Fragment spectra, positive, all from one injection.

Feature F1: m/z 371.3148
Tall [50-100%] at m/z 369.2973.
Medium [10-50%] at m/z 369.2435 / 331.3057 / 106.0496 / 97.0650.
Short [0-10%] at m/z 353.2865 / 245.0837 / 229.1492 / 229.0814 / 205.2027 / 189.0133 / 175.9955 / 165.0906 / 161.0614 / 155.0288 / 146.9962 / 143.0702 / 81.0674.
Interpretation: Fragments with one fitting formula: 143.0702 C7H11O3+, 106.0496 C3H8NO3+, 97.0650 C6H9O+. No formula scored well. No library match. It comes off at 399 s.

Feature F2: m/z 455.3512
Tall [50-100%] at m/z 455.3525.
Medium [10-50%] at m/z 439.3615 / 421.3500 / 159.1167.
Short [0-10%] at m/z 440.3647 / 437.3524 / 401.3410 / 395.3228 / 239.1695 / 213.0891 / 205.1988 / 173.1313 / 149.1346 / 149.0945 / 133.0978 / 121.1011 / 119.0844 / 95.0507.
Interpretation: Composition C30H47O3+; not identified further. A better scan would help confirm this. It comes off at 409 s.

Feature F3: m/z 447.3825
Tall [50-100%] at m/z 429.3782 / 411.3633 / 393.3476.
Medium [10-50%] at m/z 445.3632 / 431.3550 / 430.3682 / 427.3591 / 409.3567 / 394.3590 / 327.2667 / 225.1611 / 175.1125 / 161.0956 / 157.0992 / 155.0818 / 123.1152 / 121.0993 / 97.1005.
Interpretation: Best ion formula, uncertain: C29H51O3+. It comes off at 431 s.

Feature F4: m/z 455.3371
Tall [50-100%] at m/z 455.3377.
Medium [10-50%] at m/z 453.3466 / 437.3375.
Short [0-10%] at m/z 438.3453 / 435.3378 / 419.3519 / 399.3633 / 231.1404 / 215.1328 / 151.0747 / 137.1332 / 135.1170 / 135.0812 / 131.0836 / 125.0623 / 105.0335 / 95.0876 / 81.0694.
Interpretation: Fragments with one fitting formula: 135.1170 C10H15+, 81.0694 C6H9+. No formula scored well. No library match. It comes off at 436 s.

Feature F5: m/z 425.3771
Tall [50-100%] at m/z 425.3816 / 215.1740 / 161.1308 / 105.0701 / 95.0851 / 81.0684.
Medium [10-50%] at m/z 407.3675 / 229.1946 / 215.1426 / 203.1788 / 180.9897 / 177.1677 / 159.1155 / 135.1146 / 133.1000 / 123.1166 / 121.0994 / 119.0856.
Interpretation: Fragments with one fitting formula: 123.1166 C9H15+, 119.0856 C9H11+, 105.0701 C8H9+, 95.0851 C7H11+. No formula scored well. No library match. It comes off at 522 s.

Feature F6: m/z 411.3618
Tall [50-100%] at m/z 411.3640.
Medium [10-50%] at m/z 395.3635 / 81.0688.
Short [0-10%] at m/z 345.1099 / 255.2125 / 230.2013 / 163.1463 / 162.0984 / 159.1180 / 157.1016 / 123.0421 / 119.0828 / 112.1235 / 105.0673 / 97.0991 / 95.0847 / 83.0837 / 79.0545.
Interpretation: Fragments with one fitting formula: 79.0545 C6H7+. No formula scored well. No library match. It comes off at 533 s.

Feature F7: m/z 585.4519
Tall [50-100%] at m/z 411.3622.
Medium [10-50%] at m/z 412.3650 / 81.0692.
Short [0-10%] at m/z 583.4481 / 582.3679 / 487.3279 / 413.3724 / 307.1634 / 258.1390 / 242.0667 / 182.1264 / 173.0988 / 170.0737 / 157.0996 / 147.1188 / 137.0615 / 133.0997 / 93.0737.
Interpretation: Best ion formula, uncertain: C37H61O5+. (p = 0.87). It comes off at 534 s.
Assigned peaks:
81.0692 C6H9+
411.3622 C29H47O+

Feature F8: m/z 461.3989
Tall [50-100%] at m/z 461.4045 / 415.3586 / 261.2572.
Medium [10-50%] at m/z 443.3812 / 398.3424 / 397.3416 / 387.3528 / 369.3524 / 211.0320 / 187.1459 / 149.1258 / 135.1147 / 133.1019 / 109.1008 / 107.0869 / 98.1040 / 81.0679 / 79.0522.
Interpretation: Fragments with one fitting formula: 109.1008 C8H13+. No formula scored well. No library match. It comes off at 541 s.

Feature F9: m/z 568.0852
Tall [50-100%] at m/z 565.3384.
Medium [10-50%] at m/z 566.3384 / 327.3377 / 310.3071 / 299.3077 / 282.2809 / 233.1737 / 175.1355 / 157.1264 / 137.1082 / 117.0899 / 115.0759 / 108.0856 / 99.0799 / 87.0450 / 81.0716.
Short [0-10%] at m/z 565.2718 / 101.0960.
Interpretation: Fragments with one fitting formula: 101.0960 C6H13O+, 99.0799 C6H11O+. No formula scored well. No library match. It comes off at 553 s.

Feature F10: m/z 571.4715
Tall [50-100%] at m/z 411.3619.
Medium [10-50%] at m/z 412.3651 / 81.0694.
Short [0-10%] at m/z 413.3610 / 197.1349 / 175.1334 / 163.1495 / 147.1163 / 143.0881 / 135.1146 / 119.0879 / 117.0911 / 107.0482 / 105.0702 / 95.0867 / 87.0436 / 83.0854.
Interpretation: Fragments with one fitting formula: 117.0911 C6H13O2+, 81.0694 C6H9+. No formula scored well. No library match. It comes off at 555 s.

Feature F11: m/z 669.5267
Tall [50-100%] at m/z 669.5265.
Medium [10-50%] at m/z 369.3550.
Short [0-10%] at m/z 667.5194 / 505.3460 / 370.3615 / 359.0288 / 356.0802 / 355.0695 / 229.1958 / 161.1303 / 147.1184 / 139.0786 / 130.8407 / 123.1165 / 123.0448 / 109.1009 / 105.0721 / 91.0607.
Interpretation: Fragments with one fitting formula: 123.1165 C9H15+, 109.1009 C8H13+. No formula scored well. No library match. It comes off at 568 s.

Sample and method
Source: Homo sapiens
Acquired on: maXis
Material: stool
Recent antibiotic use: <12 months
Extract: ethanol extraction
Dataset: CMI - UVA Fecal Metabolomics 10.11.2018
Tags: CMI, GNPS, Fecal, Metabolomics
